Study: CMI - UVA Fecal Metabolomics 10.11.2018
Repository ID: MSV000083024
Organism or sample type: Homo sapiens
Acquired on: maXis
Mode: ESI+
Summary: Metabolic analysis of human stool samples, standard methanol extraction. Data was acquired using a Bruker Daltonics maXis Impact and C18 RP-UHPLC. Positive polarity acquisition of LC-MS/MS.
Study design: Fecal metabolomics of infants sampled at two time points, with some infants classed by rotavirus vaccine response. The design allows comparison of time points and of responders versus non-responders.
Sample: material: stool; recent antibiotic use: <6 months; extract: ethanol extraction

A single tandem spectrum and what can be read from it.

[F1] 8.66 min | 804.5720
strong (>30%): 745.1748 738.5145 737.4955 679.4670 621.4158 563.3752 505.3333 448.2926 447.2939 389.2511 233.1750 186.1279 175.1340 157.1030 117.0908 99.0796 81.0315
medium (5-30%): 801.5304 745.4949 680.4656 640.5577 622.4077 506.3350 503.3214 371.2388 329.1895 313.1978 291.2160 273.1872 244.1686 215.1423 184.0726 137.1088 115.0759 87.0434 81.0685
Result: Precursor loses C3H9N to 745.4949. Fragments with one fitting formula: 117.0908 C6H13O2+, 87.0434 C4H7O2+. Formula: undetermined. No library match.
